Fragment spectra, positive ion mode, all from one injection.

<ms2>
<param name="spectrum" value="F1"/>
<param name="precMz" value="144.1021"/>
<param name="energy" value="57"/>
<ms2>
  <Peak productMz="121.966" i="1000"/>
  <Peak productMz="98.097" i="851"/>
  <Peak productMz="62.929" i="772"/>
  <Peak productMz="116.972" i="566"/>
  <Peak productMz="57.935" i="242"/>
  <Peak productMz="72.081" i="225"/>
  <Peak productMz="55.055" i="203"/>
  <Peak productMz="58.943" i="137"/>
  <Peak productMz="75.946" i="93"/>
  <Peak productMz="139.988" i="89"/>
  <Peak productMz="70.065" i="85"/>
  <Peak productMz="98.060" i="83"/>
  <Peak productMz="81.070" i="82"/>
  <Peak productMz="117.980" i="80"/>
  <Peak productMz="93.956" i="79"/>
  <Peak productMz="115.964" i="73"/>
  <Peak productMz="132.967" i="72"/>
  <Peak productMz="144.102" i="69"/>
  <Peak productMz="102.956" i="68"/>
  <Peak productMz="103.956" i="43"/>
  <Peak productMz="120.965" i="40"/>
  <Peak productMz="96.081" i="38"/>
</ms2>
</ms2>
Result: The ion is C7H14NO2+. Much of the strong signal is not assigned to this ion. RT 4.5 min.

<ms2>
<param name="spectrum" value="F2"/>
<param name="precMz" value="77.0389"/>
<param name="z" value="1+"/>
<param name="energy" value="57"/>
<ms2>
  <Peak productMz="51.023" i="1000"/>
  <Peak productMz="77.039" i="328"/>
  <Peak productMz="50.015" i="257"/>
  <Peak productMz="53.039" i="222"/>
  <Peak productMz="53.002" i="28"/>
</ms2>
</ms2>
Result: The ion is C6H5+. Confidence 0.91. RT 4.6 min.
Assigned peaks: 77.039 C6H5+ (precursor); 51.023 C4H3+ loss of C2H2; 50.015 C4H2+•

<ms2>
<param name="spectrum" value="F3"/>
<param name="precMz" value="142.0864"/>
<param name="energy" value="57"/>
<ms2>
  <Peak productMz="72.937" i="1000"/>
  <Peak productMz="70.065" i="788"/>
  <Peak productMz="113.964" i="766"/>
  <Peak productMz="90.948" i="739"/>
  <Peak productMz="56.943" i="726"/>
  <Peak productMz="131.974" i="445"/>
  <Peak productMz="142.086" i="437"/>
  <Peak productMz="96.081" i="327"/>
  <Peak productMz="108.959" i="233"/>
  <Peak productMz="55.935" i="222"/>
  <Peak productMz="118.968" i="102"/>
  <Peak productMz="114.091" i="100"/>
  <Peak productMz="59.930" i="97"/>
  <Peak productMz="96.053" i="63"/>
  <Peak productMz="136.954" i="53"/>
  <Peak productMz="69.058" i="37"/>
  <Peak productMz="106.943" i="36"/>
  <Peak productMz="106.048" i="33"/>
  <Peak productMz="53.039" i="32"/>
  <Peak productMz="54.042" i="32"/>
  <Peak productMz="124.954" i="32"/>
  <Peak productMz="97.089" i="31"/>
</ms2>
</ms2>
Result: Best ion formula, uncertain: C7H12NO2+. Much of the strong signal is not assigned to this ion. The spectrum may be mixed. RT 4.8 min.

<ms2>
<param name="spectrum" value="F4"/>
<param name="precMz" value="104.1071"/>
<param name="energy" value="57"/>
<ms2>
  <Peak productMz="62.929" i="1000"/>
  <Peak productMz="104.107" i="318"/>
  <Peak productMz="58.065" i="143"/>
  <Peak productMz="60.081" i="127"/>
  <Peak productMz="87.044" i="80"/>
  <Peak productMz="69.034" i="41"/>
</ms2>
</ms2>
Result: [M]+ of C5H14NO, probably Choline, C[N+](C)(C)CCO. Much of the strong signal is not assigned to this ion. The spectrum may be mixed. RT 5.1 min.

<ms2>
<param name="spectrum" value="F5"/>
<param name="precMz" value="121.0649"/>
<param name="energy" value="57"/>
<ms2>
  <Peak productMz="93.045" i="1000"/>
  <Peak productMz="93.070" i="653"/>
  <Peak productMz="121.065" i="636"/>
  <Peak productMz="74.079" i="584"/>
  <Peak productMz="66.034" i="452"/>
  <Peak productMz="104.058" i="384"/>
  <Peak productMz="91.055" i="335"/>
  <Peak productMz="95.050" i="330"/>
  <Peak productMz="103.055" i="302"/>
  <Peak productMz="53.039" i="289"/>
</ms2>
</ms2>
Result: The ion is C8H9O+. The spectrum may be mixed. RT 5.1 min.

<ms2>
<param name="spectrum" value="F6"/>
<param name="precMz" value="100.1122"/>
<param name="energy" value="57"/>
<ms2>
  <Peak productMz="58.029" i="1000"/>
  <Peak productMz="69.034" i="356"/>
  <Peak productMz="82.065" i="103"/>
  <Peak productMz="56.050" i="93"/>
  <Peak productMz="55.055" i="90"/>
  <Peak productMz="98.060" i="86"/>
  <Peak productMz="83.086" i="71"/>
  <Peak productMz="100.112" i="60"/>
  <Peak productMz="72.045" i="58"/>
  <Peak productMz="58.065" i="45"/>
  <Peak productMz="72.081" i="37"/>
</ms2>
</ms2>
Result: The ion is C6H14N+. The spectrum may be mixed. RT 5.2 min.

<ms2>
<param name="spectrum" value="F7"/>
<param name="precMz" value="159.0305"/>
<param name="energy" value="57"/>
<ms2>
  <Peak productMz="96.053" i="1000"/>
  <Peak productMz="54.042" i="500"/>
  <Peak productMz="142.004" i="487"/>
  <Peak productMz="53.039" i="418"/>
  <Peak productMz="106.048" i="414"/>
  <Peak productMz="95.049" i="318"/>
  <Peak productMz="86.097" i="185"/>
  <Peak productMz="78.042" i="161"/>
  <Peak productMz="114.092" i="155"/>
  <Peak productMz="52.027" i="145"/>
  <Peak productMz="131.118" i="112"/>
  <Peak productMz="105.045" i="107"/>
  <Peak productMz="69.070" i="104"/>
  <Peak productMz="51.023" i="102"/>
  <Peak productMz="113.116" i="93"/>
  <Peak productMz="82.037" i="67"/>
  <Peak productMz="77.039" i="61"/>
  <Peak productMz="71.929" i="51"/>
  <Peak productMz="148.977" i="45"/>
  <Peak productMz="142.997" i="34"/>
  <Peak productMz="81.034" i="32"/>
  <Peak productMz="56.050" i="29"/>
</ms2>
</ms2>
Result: The ion is C6H8NO2S+. What was isolated is the M+1 isotope of that ion. The spectrum may be mixed. RT 5.4 min.

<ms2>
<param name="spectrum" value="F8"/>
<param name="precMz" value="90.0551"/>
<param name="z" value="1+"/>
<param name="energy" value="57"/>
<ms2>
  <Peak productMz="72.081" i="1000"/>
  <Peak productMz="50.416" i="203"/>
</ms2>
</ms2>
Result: The ion is C3H8NO2+. A better scan would help confirm this. Much of the strong signal is not assigned to this ion. RT 5.5 min.

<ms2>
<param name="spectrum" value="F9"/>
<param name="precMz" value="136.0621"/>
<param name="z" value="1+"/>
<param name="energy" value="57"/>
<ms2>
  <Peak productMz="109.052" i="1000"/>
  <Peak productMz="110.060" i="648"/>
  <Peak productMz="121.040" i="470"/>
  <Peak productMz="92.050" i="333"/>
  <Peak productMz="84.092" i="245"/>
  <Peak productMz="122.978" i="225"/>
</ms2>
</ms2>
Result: Best ion formula, uncertain: C5H6N5+. A better scan would help confirm this. RT 5.6 min.

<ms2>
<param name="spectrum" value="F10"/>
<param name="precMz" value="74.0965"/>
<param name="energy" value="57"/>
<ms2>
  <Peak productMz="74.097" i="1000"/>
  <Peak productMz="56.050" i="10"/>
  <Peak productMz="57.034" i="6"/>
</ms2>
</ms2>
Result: The ion is C4H12N+. RT 6.3 min.

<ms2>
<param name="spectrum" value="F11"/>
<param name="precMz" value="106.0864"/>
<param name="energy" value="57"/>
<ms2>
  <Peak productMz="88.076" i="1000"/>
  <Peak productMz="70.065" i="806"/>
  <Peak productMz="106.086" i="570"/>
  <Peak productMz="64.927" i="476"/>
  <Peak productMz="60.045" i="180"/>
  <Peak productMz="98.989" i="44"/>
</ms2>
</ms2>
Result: [M+H]+ of C4H11NO2, probably Diethanolamine, OCCNCCO. Likely class: Organonitrogen compounds. Confidence 0.86. RT 6.4 min.
Assigned peaks: 106.086 C4H12NO2+ (precursor); 88.076 C4H10NO+ loss of H2O; 70.065 C4H8N+ loss of 2 H2O; 60.045 C2H6NO+ loss of C2H6O
Ranked candidates for C4H11NO2 [M+H]+: 0.86 Diethanolamine, OCCNCCO; 0.14 not listed

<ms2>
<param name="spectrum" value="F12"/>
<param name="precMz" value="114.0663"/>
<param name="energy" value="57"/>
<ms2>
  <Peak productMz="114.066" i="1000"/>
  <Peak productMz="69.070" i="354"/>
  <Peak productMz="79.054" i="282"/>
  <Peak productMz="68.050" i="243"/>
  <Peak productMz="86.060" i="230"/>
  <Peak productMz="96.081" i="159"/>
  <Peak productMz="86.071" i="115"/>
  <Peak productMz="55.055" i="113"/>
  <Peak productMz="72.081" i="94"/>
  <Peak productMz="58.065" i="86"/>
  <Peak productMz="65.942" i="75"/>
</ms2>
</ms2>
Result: Ion C4H8N3O+, likely [M+H]+ of C4H7N3O; structure open. The spectrum may be mixed. RT 6.6 min.

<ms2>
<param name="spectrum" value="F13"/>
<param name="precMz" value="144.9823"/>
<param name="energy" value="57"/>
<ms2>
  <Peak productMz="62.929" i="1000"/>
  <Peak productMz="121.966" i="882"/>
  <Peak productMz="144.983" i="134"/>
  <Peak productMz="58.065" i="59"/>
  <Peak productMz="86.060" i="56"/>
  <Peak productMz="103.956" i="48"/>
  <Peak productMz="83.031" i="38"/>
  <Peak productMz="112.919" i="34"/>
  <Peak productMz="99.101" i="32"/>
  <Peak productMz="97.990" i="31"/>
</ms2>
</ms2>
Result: Likely inorganic or metal-containing ion. Confidence 0.80. RT 6.6 min.

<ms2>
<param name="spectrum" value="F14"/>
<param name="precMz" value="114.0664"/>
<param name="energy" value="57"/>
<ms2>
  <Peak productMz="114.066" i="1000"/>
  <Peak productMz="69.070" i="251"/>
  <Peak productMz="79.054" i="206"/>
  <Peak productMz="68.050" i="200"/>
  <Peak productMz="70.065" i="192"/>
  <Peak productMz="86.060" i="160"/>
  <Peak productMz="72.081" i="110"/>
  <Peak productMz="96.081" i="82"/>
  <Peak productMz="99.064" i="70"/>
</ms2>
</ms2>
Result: Ion C4H8N3O+, likely [M+H]+ of C4H7N3O; structure open. The spectrum may be mixed. RT 7.0 min.

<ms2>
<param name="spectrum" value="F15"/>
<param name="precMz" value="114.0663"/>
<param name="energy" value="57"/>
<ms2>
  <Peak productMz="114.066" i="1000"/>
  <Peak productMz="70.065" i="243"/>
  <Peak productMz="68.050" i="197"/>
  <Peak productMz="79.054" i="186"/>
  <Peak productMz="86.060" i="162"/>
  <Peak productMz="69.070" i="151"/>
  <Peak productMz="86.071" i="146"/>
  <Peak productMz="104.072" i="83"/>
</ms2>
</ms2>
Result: Ion C4H8N3O+, likely [M+H]+ of C4H7N3O; structure open. The spectrum may be mixed. RT 7.6 min.

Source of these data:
Study organism: Eggerthella lenta
Acquired on: Thermo Q Exactive HF hybrid Orbitrap
Sample: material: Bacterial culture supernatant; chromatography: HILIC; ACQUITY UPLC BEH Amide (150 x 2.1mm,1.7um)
Project: Time course 3: Growth of Eggerthella lenta in defined media with some samples receiving 13C6 stable isotope labeled arginine (intracellular samples)
